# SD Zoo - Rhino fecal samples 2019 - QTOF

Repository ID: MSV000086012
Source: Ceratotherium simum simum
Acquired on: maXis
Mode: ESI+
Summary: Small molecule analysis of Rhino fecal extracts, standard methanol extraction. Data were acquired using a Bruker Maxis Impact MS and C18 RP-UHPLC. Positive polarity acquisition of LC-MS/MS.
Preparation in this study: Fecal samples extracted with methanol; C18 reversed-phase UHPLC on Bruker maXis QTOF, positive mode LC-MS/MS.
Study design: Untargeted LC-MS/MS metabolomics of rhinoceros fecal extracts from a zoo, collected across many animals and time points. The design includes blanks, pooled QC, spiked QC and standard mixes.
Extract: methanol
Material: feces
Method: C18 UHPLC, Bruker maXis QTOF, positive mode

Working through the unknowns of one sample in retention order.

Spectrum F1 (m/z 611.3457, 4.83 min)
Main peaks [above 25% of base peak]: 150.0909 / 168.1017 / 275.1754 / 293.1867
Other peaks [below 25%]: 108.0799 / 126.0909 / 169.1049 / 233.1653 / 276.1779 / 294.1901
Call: Ion formula probably C33H47N4O7+. Likely class: Tetrapyrroles and derivatives. (p = 0.85).
Peaks:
- 233.1653 C14H21N2O+
- 168.1017 C9H14NO2+
- 150.0909 C9H12NO+
- 108.0799 C7H10N+

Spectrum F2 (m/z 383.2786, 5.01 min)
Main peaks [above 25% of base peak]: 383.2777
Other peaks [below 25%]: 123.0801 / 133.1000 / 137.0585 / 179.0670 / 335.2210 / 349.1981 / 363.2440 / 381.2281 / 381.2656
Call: Composition C22H39O5+; not identified further. A better scan would help confirm this.

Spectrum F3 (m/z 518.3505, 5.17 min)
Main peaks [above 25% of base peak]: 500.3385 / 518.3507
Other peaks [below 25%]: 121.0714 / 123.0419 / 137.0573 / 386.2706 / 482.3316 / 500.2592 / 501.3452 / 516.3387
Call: Ion formula probably C30H48NO6+. A better scan would help confirm this. (p = 0.76).
Peaks:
- 500.3385 C30H46NO5+ (loss of H2O)
- 386.2706 C24H36NO3+ (loss of C6H12O3)
- 137.0573 C8H9O2+
- 123.0419 C7H7O2+

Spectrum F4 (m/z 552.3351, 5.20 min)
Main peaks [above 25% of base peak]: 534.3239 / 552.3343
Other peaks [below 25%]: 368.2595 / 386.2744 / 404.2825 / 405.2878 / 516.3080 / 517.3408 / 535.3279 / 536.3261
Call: Ion formula probably C33H46NO6+. (p = 0.82).
Peaks:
- 552.3343 C33H46NO6+ precursor
- 534.3239 C33H44NO5+ (loss of H2O)
- 516.3080 C33H42NO4+ (loss of 2 H2O)
- 368.2595 C24H34NO2+ (loss of C9H12O4)

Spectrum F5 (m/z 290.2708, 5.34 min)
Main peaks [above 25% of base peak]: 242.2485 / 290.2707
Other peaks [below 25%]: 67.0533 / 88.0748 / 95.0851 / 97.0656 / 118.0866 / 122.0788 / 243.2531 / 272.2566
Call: Likely formula C16H35NO3 ([M+H]+, ion C16H36NO3+). Likely class: Organonitrogen compounds. (p = 0.80).
Ranked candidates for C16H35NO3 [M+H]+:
- N,N-bis(2-hydroxyethyl)dodecan-1-amine oxide, CCCCCCCCCCCC[N+]([O-])(CCO)CCO (46%)
- none of these (54%)
Peaks:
- 272.2566 C16H34NO2+ (loss of H2O)
- 242.2485 C15H32NO+ (loss of CH4O2)
- 122.0788 C4H12NO3+ (loss of C12H24)
- 118.0866 C5H12NO2+ (loss of C11H24O)
- 97.0656 C6H9O+ (loss of C10H27NO2)
- 95.0851 C7H11+ (loss of C9H25NO3)
- 88.0748 C4H10NO+
- 67.0533 C5H7+

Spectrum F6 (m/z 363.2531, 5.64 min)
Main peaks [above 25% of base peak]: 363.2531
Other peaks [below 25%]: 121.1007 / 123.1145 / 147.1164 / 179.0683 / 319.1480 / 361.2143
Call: Ion formula probably C22H35O4+. (p = 0.65).
Ranked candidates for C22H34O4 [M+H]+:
- Rotundifuran, CC(=O)OC1CC(C)C(O)(CCc2ccoc2)C2(C)CCCC(C)(C)C12 (39%)
- CC1C2(CC3C(C)(C)CCCC3(C)C1(O)CCc1ccoc1)OCCO2 (6%)
- none of these (55%)
Peaks:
- 363.2531 C22H35O4+ precursor
- 179.0683 C10H11O3+ (loss of C12H24O)
- 147.1164 C11H15+
- 123.1145 C9H15+
- 121.1007 C9H13+

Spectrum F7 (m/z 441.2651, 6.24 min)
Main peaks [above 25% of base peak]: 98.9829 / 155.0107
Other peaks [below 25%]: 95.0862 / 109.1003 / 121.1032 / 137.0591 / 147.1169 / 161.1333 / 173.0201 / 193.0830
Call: Ion formula probably C20H42O8P+. A better scan would help confirm this.

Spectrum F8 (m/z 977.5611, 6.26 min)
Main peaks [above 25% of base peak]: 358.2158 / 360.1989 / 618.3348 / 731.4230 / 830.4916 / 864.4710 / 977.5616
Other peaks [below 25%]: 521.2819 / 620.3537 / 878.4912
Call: No annotation.
